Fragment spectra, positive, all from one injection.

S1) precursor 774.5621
184.065 100
633.546 61 <C40H73O5+ loss of C2H8NO4P>
339.273 26
631.525 25 <C40H71O5+ loss of C2H10NO4P>
591.507 24
634.555 24
592.509 16
135.112 13
340.285 13 <C20H38NO3+>
631.591 12
632.550 12
593.522 12
635.580 12
149.126 11
387.274 11 <C21H39O6+>
688.753 11
145.097 10
265.243 9
605.530 9
211.013 9
513.619 9
603.521 9
Assignment: Tentative composition C42H81NO9P+. Observed at 200 s.

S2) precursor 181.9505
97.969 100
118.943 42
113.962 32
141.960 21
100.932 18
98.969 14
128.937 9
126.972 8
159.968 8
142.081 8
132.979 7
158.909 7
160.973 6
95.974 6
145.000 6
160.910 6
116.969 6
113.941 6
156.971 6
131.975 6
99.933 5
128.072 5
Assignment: Likely inorganic or metal-containing ion. Observed at 296 s.

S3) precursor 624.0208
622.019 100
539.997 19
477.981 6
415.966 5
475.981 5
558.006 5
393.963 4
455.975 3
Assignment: Likely inorganic or metal-containing ion. Observed at 407 s.

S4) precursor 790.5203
605.519 100
606.523 40
184.064 34
607.526 9
339.270 8
603.504 8
265.240 7
341.288 7
352.267 7 <C17H38NO6+>
267.254 6
185.068 6
121.096 5
109.096 5
95.080 4
342.290 4
123.111 3
149.123 3
604.511 3
111.113 3
Assignment: Ion C41H77NO11P+, likely [M+H]+ of C41H76NO11P; structure open. Observed at 150 s.

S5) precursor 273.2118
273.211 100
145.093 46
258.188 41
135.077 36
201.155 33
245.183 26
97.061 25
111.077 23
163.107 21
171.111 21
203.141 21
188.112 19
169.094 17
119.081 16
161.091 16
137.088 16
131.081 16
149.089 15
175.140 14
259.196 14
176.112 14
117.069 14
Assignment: Formula: undetermined. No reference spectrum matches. Observed at 166 s.

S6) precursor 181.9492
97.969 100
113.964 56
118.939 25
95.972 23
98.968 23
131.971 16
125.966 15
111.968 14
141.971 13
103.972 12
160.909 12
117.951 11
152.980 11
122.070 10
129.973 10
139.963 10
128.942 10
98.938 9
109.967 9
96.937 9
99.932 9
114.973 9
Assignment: Likely inorganic or metal-containing ion. Observed at 307 s.

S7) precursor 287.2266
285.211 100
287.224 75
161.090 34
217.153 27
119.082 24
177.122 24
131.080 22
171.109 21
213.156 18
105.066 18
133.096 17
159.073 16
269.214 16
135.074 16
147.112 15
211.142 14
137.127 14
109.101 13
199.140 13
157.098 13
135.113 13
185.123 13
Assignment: Fragments with one fitting formula: 109.101 C8H13+. Formula: undetermined. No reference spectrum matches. Observed at 164 s.

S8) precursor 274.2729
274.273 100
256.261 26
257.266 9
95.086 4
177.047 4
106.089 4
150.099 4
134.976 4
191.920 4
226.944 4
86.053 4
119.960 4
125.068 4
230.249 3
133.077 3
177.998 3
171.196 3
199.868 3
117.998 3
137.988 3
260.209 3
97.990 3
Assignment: Tentative composition C16H36NO2+. Observed at 119 s.

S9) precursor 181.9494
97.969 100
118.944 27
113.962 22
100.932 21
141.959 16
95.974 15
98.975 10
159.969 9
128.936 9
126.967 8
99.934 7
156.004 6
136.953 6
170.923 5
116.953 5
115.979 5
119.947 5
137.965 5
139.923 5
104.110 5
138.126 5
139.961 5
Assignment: Likely inorganic or metal-containing ion. Observed at 276 s.

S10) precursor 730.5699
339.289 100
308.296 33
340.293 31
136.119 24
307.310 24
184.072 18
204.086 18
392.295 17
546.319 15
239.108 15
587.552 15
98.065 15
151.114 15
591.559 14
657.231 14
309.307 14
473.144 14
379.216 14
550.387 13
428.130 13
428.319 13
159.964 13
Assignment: Tentative composition C41H81NO7P+. Observed at 136 s.

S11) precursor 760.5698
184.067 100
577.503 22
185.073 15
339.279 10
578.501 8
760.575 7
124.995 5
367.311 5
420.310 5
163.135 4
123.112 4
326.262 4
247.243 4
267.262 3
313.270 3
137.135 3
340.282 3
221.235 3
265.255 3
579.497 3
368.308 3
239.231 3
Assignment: Tentative composition C45H78NO8+. Much of the strong signal is not assigned to this ion. Observed at 169 s.

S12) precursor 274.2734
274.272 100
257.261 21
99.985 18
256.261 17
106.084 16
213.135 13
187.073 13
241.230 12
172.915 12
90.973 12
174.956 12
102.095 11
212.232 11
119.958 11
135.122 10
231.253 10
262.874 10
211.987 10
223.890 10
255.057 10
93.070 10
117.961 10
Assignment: Tentative composition C16H36NO2+. Much of the strong signal is not assigned to this ion. Observed at 360 s.

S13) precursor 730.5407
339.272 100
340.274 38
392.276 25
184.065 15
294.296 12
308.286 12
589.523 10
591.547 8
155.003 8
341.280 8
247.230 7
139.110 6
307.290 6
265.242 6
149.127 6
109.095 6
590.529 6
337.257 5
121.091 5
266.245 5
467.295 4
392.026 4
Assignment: Losses from the precursor: C2H8NO4P to 589.523. Fragments with one fitting formula: 149.127 C6H17N2O2+. Formula: undetermined. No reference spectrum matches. Observed at 194 s.

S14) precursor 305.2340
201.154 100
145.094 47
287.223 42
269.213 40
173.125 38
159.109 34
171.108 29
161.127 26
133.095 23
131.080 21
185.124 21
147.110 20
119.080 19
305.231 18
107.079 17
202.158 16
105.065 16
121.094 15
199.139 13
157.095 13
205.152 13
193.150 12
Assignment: Losses from the precursor: H2O to 287.223, 2 H2O to 269.213. Fragments with one fitting formula: 105.065 C3H9N2O2+. Formula: undetermined. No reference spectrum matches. Observed at 158 s.

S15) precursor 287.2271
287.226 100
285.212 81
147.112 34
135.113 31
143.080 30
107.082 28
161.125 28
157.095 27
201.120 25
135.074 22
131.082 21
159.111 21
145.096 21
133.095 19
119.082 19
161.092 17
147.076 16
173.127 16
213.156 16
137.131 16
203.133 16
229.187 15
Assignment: Formula: undetermined. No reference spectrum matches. Observed at 166 s.

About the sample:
MS platform: maXis
Study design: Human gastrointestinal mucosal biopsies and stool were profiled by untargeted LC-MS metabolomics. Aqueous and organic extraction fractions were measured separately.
Run type: blank
Method: aqueous extract, maXis
Project: Human dataset
MassIVE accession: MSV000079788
